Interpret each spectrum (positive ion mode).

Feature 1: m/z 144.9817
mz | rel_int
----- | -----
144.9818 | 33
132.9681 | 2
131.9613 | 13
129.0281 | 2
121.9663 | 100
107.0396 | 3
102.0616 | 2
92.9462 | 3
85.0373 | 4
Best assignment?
Reads as inorganic or metal-containing ion. Retention time: 8.6 min.

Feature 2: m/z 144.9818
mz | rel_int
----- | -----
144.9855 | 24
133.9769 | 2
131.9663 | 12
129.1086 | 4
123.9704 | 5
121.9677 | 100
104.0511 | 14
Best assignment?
Reads as inorganic or metal-containing ion. Retention time: 8.4 min.

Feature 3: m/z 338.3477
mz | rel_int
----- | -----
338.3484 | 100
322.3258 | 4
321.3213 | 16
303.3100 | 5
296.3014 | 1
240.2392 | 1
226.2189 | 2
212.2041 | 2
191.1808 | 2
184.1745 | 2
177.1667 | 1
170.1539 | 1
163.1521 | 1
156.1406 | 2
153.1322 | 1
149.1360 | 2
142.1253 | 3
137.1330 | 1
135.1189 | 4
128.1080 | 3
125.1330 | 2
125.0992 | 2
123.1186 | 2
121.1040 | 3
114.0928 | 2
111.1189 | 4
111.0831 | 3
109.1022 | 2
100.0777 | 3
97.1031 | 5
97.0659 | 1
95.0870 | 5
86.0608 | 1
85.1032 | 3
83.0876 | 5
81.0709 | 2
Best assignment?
Mass differences fit NH3 to 321.3213, H2O + NH3 to 303.3100. Small ions: 137.1330 C10H17+, 128.1080 C7H14NO+, 125.1330 C9H17+, 123.1186 C9H15+, 114.0928 C6H12NO+, 109.1022 C8H13+, 97.0659 C6H9O+, 95.0870 C7H11+, 86.0608 C4H8NO+, 81.0709 C6H9+. Retention time: 8.3 min.

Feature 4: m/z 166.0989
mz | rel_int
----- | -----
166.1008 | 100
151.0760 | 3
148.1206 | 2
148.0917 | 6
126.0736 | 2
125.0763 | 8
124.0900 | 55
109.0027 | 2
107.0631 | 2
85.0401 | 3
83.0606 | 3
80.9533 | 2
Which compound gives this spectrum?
Tentative formulas, best first: C8H12N3O+ (score 0.60, explains 42%). Top candidate: [M+H]+ of C8H11N3O. If C8H12N3O+: main product ions: 85.0401 C3H5N2O+, 83.0606 C4H7N2+. Retention time: 8.5 min.

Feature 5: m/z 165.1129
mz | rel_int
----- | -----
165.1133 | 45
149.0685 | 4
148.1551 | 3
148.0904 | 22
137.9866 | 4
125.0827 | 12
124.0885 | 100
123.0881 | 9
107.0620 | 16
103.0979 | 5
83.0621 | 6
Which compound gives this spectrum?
Tentative formulas, best first: C8H13N4+ (score 0.34, explains 55%). Small ions: 103.0979 C3H11N4+. Retention time: 8.7 min.

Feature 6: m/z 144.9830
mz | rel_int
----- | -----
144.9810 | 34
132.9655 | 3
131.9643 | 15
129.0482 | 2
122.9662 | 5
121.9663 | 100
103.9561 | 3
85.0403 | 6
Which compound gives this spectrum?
Reads as inorganic or metal-containing ion. Retention time: 8.6 min.

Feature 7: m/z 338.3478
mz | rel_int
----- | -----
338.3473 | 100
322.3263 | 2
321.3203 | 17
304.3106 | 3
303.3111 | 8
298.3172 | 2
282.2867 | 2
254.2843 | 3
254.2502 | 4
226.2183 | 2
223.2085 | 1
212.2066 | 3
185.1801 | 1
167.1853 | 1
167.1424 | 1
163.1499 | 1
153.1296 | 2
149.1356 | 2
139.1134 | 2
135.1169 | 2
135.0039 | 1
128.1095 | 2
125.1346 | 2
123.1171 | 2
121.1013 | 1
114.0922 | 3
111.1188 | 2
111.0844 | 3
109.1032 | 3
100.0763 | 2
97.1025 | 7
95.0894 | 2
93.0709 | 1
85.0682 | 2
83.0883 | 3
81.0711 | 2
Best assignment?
Mass differences fit H2O + NH3 to 303.3111, C4H8 to 282.2867. Small ions: 135.1169 C10H15+, 123.1171 C9H15+, 121.1013 C9H13+, 97.1025 C7H13+, 93.0709 C7H9+, 81.0711 C6H9+. Retention time: 8.3 min.

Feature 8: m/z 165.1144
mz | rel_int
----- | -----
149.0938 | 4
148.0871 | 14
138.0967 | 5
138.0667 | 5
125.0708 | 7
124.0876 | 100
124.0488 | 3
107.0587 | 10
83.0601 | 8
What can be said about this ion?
Best ion formula, uncertain: C8H13N4+. A better scan would help confirm this. Retention time: 8.6 min.
Peak formulas, by exact mass: 83.0601 C4H7N2+ (loss of C4H6N2); 124.0876 C6H10N3+ (loss of C2H3N); 148.0871 C8H10N3+ (loss of NH3)

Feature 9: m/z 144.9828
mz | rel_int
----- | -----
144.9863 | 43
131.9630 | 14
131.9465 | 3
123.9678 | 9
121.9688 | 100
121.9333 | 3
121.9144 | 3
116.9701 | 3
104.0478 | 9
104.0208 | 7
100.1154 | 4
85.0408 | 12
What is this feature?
Reads as inorganic or metal-containing ion. Retention time: 8.3 min.

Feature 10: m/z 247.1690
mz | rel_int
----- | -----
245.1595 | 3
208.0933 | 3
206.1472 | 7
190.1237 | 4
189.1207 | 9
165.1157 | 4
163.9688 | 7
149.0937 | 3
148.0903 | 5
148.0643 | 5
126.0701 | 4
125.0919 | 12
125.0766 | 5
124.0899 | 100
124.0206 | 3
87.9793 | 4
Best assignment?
Best ion formula, uncertain: C12H19N6+. A better scan would help confirm this. Some main peaks are unassigned, so the spectrum may be mixed. Retention time: 8.5 min.

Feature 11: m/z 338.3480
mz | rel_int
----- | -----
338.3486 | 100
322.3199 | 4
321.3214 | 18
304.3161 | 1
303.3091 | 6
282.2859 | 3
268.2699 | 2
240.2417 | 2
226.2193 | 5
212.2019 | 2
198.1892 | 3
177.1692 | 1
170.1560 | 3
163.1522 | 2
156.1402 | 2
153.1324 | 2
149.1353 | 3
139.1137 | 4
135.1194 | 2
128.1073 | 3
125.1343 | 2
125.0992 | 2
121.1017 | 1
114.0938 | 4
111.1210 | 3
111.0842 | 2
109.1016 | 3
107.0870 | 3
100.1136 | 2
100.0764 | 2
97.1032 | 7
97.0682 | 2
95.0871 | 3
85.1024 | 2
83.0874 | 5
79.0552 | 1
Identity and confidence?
Mass differences fit NH3 to 321.3214, C4H8 to 282.2859. Small ions: 121.1017 C9H13+, 109.1016 C8H13+, 107.0870 C8H11+, 100.1136 C6H14N+, 95.0871 C7H11+, 85.1024 C6H13+, 79.0552 C6H7+. Retention time: 8.3 min.

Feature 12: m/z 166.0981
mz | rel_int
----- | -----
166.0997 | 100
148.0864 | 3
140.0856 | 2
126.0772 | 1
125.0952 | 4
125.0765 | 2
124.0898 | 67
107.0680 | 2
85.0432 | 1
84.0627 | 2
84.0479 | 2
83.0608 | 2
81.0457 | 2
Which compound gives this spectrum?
Ion formula C8H12N3O+; adduct and structure open. A better scan would help confirm this. Retention time: 8.4 min.

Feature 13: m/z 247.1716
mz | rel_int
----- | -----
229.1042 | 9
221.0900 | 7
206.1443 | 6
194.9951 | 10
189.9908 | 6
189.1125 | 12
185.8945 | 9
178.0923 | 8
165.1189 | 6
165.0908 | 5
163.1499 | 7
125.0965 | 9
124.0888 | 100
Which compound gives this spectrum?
Best ion formula, uncertain: C16H23O2+. Retention time: 8.1 min.
Peak formulas, by exact mass: 125.0965 C8H13O+ (loss of C8H10O); 163.1499 C12H19+ (loss of C4H4O2); 165.0908 C10H13O2+ (loss of C6H10)

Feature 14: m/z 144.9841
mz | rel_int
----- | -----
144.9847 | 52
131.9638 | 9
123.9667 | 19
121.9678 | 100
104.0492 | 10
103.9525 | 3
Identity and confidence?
Best ion formula, uncertain: C5H2N2NaS+. A better scan would help confirm this. Some main peaks are unassigned, so the spectrum may be mixed. Retention time: 8.4 min.

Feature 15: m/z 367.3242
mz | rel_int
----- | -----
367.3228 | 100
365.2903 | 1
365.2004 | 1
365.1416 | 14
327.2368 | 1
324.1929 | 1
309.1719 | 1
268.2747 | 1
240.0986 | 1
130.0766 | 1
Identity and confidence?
Best ion formula, uncertain: C23H43O3+. A better scan would help confirm this. Retention time: 8.0 min.

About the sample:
Sample origin: Homo sapiens
Acquired on: impact
Method: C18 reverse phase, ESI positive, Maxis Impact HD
Extract: ethanol-water (9:1)
Time: day 24
Clinical group: healthy
Material: feces
Study: Malawi Legume Study
